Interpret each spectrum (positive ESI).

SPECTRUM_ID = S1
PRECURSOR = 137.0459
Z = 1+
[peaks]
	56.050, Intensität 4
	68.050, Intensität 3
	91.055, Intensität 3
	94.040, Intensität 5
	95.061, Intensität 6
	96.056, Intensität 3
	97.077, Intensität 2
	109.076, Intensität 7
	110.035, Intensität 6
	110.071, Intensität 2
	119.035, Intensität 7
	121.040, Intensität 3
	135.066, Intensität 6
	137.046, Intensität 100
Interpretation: C5H5N4O+; most likely C5H4N4O as [M+H]+. No structure assigned. It comes off at 5.6 min.

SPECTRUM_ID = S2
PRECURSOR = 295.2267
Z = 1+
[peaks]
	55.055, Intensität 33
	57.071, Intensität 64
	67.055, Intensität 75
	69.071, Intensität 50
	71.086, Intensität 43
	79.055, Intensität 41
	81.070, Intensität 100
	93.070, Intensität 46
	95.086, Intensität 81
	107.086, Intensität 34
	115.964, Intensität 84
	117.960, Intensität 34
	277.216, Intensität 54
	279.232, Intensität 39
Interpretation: Fragments with one fitting formula: 107.086 C8H11+, 95.086 C7H11+, 93.070 C7H9+, 81.070 C6H9+, 79.055 C6H7+, 71.086 C5H11+, 69.071 C5H9+, 67.055 C5H7+, 57.071 C4H9+, 55.055 C4H7+. Formula: undetermined. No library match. It comes off at 5.7 min.

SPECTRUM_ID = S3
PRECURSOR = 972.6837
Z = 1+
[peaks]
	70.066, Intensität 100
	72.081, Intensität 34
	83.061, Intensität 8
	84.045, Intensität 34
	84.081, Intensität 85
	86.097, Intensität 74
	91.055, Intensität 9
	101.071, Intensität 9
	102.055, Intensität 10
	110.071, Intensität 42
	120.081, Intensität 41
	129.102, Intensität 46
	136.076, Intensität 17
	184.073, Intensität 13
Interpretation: Fragments with one fitting formula: 120.081 C8H10N+, 110.071 C5H8N3+, 102.055 C4H8NO2+, 101.071 C4H9N2O+, 91.055 C7H7+, 86.097 C5H12N+, 84.081 C5H10N+, 84.045 C4H6NO+, 83.061 C4H7N2+, 72.081 C4H10N+, 70.066 C4H8N+. Formula: undetermined. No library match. It comes off at 5.8 min.

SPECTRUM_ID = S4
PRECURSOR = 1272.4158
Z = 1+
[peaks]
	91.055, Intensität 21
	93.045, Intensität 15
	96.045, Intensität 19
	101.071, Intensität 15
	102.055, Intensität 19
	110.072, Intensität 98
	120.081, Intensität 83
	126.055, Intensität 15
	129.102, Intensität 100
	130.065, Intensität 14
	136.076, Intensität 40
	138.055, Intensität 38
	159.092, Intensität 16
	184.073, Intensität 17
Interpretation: Fragments with one fitting formula: 159.092 C10H11N2+, 130.065 C9H8N+, 120.081 C8H10N+, 110.072 C5H8N3+, 102.055 C4H8NO2+, 101.071 C4H9N2O+, 96.045 C5H6NO+, 93.045 C5H5N2+, 91.055 C7H7+. Formula: undetermined. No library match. It comes off at 5.9 min.

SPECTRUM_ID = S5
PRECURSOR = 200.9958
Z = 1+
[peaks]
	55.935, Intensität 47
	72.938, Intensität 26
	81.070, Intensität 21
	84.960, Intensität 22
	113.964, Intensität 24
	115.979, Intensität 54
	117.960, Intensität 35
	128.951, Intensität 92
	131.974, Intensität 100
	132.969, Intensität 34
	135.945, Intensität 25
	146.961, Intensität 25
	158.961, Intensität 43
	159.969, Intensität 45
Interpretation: Likely inorganic or metal-containing ion. It comes off at 5.9 min.

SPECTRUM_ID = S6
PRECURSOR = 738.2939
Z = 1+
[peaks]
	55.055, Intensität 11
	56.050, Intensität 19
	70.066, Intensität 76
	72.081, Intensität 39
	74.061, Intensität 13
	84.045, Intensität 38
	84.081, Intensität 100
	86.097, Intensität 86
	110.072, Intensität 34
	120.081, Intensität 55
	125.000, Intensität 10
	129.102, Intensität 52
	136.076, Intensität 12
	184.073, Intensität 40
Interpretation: Fragments with one fitting formula: 136.076 C8H10NO+, 120.081 C8H10N+, 110.072 C5H8N3+, 86.097 C5H12N+, 84.081 C5H10N+, 84.045 C4H6NO+, 74.061 C3H8NO+, 72.081 C4H10N+, 70.066 C4H8N+, 56.050 C3H6N+, 55.055 C4H7+. Formula: undetermined. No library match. It comes off at 5.8 min.

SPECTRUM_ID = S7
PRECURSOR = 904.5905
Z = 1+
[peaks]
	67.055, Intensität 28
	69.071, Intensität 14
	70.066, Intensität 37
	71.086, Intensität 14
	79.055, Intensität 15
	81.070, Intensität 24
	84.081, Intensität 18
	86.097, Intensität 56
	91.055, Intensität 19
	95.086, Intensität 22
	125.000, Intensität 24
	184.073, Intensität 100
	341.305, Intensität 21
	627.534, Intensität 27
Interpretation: Ion formula probably C47H87NO13P+. It comes off at 5.7 min.
Annotated peaks: 67.055 C5H7+ | 69.071 C5H9+ | 70.066 C4H8N+ | 71.086 C5H11+ | 79.055 C6H7+ | 81.070 C6H9+ | 84.081 C5H10N+ | 86.097 C5H12N+ | 91.055 C7H7+ | 95.086 C7H11+ | 125.000 C2H6O4P+ | 184.073 C5H15NO4P+ | 341.305 C21H41O3+ | 627.534 C41H71O4+

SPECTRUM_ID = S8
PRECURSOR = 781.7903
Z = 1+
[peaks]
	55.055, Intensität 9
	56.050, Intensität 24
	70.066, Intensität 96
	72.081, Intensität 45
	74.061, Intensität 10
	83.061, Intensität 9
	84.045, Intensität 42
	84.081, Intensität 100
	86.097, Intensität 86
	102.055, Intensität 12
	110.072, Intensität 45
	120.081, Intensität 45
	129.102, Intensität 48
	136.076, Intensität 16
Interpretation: Fragments with one fitting formula: 120.081 C8H10N+, 110.072 C5H8N3+, 102.055 C4H8NO2+, 86.097 C5H12N+, 84.081 C5H10N+, 84.045 C4H6NO+, 83.061 C4H7N2+, 74.061 C3H8NO+, 72.081 C4H10N+, 70.066 C4H8N+, 56.050 C3H6N+, 55.055 C4H7+. Formula: undetermined. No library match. It comes off at 5.9 min.

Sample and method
Organism: Mus musculus
Mass spectrometer: Q Exactive
Study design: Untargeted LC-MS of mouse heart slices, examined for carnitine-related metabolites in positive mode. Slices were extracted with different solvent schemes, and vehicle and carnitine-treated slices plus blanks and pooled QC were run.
Extract: methanol-water (1:1)
Latitude and longitude as deposited: 35.19 N, 97.44 W
Method: C8 column, positive mode, Q Exactive
Treatment: vehicle
Material: heart slices
Dataset: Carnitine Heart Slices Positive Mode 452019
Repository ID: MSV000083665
